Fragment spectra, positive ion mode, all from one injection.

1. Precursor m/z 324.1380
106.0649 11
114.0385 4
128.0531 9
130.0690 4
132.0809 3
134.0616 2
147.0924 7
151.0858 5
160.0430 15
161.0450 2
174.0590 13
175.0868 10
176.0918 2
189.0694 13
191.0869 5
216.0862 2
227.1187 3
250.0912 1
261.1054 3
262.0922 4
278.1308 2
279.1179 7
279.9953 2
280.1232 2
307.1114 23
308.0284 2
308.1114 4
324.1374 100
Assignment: Tentatively CC1(C)SC(CNC(=O)C(N)c2ccccc2)NC1C(=O)O (C15H21N3O3S, [M+H]+). (p = 0.69). It comes off at 113 s.
Peaks: 106.0649 C7H8N+; 128.0531 C6H10NS+; 130.0690 C6H12NS+; 132.0809 C9H10N+; 147.0924 C9H11N2+; 151.0858 C8H11N2O+; 160.0430 C6H10NO2S+; 174.0590 C7H12NO2S+; 175.0868 C10H11N2O+; 189.0694 C7H13N2O2S+; 227.1187 C14H15N2O+ loss of CH7NO2S; 261.1054 C14H17N2OS+ loss of CH5NO2; 307.1114 C15H19N2O3S+ loss of NH3; 324.1374 precursor
Ranked candidates for C15H21N3O3S [M+H]+: CC1(C)SC(CNC(=O)C(N)c2ccccc2)NC1C(=O)O 0.69; not listed 0.31

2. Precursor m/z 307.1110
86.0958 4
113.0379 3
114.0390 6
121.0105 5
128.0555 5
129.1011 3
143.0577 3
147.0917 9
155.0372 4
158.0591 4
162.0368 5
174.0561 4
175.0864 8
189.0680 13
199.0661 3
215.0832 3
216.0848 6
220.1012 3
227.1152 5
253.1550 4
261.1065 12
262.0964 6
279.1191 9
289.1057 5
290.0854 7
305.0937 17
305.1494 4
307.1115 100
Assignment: Best ion formula, uncertain: C15H19N2O3S+. This ion alone may not settle the call. It comes off at 114 s.

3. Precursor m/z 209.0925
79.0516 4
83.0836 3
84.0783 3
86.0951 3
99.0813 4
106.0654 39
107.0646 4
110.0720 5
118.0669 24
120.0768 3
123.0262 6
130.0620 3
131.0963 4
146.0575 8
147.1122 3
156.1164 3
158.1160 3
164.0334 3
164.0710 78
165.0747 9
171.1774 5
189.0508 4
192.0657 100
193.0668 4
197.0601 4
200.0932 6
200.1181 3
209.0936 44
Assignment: Ion formula C10H13N2O3+; adduct and structure open. A better scan would help confirm this. (p = 0.97). It comes off at 115 s.
Peaks: 99.0813 C6H11O+; 106.0654 C7H8N+; 164.0710 C9H10NO2+ loss of CH3NO; 192.0657 C10H10NO3+ loss of NH3; 209.0936 precursor
Ranked candidates for C10H12N2O3 [M+H]+: 2-[[(2S)-2-amino-2-phenylacetyl]amino]acetic acid, NC(C(=O)NCC(=O)O)c1ccccc1 0.12; not listed 0.88

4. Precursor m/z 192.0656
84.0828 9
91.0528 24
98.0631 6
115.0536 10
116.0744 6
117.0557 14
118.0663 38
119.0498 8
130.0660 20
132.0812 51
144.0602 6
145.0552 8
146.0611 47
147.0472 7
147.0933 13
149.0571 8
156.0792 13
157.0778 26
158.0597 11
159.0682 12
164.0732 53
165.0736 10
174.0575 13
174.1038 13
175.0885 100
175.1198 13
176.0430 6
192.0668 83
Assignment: Best ion formula, uncertain: C10H10NO3+. A better scan would help confirm this. It comes off at 115 s.

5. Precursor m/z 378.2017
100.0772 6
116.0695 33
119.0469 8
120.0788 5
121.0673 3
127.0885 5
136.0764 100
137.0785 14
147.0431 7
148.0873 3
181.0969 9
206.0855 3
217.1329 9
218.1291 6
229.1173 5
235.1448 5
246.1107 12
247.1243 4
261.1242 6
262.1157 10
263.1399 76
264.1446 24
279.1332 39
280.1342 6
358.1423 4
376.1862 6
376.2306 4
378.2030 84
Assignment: [M+H]+ of C19H27N3O5; a weak lead is Val-Tyr-Pro, CC(C)C(N)C(=O)NC(Cc1ccc(O)cc1)C(=O)N1CCCC1C(=O)O or something close to it. (p = 0.52). It comes off at 116 s.
Peaks: 136.0764 C8H10NO+; 181.0969 C9H13N2O2+; 217.1329 C13H17N2O+; 218.1291 C12H16N3O+; 235.1448 C13H19N2O2+; 261.1242 C14H17N2O3+; 263.1399 C14H19N2O3+; 279.1332 C14H19N2O4+ loss of C5H9NO; 378.2030 precursor
Ranked candidates for C19H27N3O5 [M+H]+: Val-Tyr-Pro, CC(C)C(N)C(=O)NC(Cc1ccc(O)cc1)C(=O)N1CCCC1C(=O)O 0.13; NCCCCC(=O)NC(Cc1ccc(O)cc1)C(=O)N1CCCC1C(=O)O (in silico) 0.11; Tyr-Val-Pro, CC(C)C(NC(=O)C(N)Cc1ccc(O)cc1)C(=O)N1CCCC1C(=O)O 0.07; not listed 0.69

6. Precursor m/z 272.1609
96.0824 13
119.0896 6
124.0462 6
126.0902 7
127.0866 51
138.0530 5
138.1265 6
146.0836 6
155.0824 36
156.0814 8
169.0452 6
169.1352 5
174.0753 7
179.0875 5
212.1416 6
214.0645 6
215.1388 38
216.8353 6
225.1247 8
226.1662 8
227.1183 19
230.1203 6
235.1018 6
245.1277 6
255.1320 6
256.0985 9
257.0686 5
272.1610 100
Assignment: Best ion formula, uncertain: C12H22N3O4+. (p = 0.58). It comes off at 117 s.
Peaks: 127.0866 C6H11N2O+; 146.0836 C9H10N2+•; 155.0824 C7H11N2O2+; 156.0814 C11H10N+; 174.0753 C7H12NO4+ loss of C5H10N2; 215.1388 C10H19N2O3+ loss of C2H3NO; 272.1610 precursor

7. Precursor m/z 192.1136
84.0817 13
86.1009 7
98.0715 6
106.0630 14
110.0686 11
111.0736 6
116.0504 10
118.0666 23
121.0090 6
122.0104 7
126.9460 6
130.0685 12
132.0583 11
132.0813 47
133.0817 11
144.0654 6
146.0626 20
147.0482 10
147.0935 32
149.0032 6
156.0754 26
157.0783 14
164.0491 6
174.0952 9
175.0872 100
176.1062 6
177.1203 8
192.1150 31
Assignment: Neutral losses: NH3 to 175.0872. By mass alone: 132.0813 C9H10N+, 98.0715 C4H8N3+. It comes off at 120 s.

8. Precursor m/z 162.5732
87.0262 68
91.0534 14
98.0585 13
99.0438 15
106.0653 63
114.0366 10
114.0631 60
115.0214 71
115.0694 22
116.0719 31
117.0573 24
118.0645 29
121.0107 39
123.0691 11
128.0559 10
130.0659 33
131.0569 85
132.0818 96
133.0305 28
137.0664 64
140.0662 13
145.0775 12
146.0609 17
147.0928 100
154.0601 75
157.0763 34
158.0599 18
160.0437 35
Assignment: Not annotated. It comes off at 120 s.

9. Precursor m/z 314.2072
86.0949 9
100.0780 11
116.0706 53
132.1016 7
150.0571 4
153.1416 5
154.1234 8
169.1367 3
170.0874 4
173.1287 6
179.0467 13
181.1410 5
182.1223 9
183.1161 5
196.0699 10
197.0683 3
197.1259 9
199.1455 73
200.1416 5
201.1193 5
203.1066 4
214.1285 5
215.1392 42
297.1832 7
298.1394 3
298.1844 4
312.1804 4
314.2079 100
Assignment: Ion formula C15H28N3O4+; adduct and structure open. A better scan would help confirm this. It comes off at 120 s.

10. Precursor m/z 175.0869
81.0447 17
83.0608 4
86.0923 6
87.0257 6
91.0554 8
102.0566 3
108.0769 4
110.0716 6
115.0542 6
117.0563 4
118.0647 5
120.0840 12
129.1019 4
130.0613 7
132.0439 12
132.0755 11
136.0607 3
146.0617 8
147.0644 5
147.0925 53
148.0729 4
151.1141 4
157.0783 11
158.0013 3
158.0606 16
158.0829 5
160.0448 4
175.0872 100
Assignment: C10H11N2O+; most likely C10H10N2O as [M+H]+. No structure assigned. (p = 0.84). It comes off at 124 s.
Peaks: 81.0447 C4H5N2+ loss of C6H6O; 83.0608 C4H7N2+ loss of C6H4O; 115.0542 C9H7+ loss of CH4N2O; 118.0647 C8H8N+ loss of C2H3NO; 132.0439 C8H6NO+ loss of C2H5N; 147.0925 C9H11N2+ loss of CO; 158.0606 C10H8NO+ loss of NH3; 175.0872 precursor

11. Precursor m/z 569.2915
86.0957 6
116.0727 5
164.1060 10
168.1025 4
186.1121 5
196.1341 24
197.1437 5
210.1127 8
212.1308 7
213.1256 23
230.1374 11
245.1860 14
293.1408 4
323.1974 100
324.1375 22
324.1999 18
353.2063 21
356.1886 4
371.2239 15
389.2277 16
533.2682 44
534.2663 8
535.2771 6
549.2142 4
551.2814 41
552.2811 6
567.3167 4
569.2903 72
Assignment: Neutral losses: H2O to 551.2814, C6H12O6 to 389.2277, C12H20O10 to 245.1860. It comes off at 126 s.

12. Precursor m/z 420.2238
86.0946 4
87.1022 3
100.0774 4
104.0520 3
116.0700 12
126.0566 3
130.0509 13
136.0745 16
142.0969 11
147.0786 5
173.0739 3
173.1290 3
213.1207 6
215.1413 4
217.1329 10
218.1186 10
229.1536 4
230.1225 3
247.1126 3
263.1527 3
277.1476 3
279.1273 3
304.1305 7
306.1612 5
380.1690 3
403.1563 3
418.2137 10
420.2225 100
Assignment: C20H30N5O5+; most likely C20H29N5O5 as [M+H]+. No structure assigned. A better scan would help confirm this. (p = 0.82). It comes off at 126 s.
Peaks: 116.0700 C5H10NO2+; 130.0509 C5H8NO3+; 136.0745 C6H8N4+•; 142.0969 C6H12N3O+; 147.0786 C8H9N3+•; 173.1290 C8H17N2O2+; 215.1413 C13H17N3+•; 217.1329 C13H17N2O+; 218.1186 C13H16NO2+; 263.1527 C15H21NO3+•; 304.1305 C17H20O5+•; 306.1612 C19H20N3O+; 420.2225 precursor
Ranked candidates for C20H29N5O5 [M+H]+: NC(N)=NCCCCC(=O)NC(Cc1ccc(O)cc1)C(=O)N1CCCC1C(=O)O (in silico) 0.19; not listed 0.81

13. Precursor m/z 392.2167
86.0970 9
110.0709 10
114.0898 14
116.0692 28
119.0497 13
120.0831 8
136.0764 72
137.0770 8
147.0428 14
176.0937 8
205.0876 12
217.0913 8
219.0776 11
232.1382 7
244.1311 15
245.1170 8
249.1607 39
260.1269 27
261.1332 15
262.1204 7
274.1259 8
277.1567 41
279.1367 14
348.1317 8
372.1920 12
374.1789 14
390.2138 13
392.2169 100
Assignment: Best ion formula, uncertain: C20H30N3O5+. A better scan would help confirm this. (p = 0.70). It comes off at 126 s.
Peaks: 86.0970 C5H12N+; 110.0709 C5H8N3+; 119.0497 C8H7O+; 136.0764 C8H10NO+; 147.0428 C7H5N3O+•; 176.0937 C10H12N2O+•; 245.1170 C15H17O3+; 249.1607 C14H21N2O2+; 262.1204 C15H18O4+•; 277.1567 C18H19N3+•; 279.1367 C17H17N3O+•
Ranked candidates for C20H29N3O5 [M+H]+: Leu-Tyr-Pro, CC(C)CC(N)C(=O)NC(Cc1ccc(O)cc1)C(=O)N1CCCC1C(=O)O 0.09; Ile-Tyr-Pro, CCC(C)C(N)C(=O)NC(Cc1ccc(O)cc1)C(=O)N1CCCC1C(=O)O 0.06; Tyr-Ile-Pro, CCC(C)C(NC(=O)C(N)Cc1ccc(O)cc1)C(=O)N1CCCC1C(=O)O 0.05; Tyr-Leu-Pro, CC(C)CC(NC(=O)C(N)Cc1ccc(O)cc1)C(=O)N1CCCC1C(=O)O 0.04; not listed 0.76

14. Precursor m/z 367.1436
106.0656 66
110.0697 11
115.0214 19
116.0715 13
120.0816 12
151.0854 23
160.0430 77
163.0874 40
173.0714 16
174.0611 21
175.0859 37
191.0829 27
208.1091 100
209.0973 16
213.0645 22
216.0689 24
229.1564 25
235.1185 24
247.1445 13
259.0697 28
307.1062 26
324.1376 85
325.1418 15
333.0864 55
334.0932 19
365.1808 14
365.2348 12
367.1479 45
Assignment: C16H23N4O4S+; most likely C16H22N4O4S as [M+H]+. No structure assigned. (p = 0.86). It comes off at 128 s.
Peaks: 106.0656 C7H8N+; 115.0214 C5H7OS+; 116.0715 C5H10NO2+; 120.0816 C8H10N+; 160.0430 C6H10NO2S+; 163.0874 C9H11N2O+; 173.0714 C10H9N2O+; 175.0859 C10H11N2O+; 209.0973 C10H15N3S+•; 213.0645 C4H13N4O4S+; 216.0689 C9H14NO3S+; 235.1185 C11H15N4O2+; 247.1445 C14H19N2O2+; 324.1376 C15H22N3O3S+ loss of HNCO; 367.1479 precursor
Ranked candidates for C16H19N3O4S [M+NH4]+: Ampicillin, CC1(C)SC2C(NC(=O)C(N)c3ccccc3)C(=O)N2C1C(=O)O 0.12; not listed 0.88

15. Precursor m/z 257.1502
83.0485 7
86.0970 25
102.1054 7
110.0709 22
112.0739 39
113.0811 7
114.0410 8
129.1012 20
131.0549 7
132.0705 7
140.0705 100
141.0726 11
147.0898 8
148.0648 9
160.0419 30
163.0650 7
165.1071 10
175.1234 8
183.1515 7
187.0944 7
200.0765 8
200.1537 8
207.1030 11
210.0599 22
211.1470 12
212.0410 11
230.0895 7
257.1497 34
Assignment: Best ion formula, uncertain: C12H21N2O4+. A better scan would help confirm this. It comes off at 131 s.

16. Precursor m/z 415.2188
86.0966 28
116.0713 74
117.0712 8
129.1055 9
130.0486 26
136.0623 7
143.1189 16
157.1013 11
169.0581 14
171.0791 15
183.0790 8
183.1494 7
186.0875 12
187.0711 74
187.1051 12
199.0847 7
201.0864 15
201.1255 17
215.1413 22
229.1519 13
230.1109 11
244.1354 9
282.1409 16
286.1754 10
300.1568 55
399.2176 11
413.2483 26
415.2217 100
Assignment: Neutral losses: C5H7NO3 to 286.1754. By mass alone: 157.1013 C12H13+, 86.0966 C5H12N+. Possible markers: 86.0966 (leucine or isoleucine immonium). It comes off at 132 s.

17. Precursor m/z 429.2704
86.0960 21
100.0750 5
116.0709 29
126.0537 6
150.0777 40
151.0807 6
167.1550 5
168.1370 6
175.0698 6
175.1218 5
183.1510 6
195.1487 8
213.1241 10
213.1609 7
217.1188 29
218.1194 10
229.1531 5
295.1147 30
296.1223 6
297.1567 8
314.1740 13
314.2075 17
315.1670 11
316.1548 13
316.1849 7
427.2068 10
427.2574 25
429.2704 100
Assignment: Best ion formula, uncertain: C20H37N4O6+. It comes off at 132 s.

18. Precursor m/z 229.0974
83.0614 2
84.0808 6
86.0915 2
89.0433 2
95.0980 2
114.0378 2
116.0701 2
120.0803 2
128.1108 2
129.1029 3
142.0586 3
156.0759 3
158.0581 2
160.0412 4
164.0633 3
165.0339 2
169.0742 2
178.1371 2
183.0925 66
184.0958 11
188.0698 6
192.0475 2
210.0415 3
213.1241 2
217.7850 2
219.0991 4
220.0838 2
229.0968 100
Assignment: C13H13N2O2+; most likely C13H12N2O2 as [M+H]+. No structure assigned. (p = 0.87). It comes off at 133 s.
Peaks: 183.0925 C12H11N2+ loss of CH2O2; 188.0698 C11H10NO2+ loss of C2H3N; 229.0968 precursor

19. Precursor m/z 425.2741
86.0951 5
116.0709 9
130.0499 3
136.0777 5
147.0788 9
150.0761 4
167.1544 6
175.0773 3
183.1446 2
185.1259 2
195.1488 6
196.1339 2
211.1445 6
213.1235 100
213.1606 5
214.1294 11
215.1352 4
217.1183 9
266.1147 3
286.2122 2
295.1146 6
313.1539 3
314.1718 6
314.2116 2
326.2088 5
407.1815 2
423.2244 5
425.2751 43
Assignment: By mass alone: 167.1544 C10H19N2+, 116.0709 C5H10NO2+. It comes off at 134 s.

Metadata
Species: Mus musculus
Acquired on: maXis
Study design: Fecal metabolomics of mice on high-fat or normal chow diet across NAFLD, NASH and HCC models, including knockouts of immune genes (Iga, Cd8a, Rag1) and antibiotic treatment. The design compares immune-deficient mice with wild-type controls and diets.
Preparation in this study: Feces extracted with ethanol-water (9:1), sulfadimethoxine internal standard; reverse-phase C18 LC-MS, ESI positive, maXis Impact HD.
Health: NASH, obesity, ABX
Treatment: high-fat diet
Strain: C57Bl/6
Method: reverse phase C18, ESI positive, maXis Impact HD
Material: feces
Extract: ethanol-water (9:1)
Antibiotics: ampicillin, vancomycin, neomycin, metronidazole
Time: 6 months
Study: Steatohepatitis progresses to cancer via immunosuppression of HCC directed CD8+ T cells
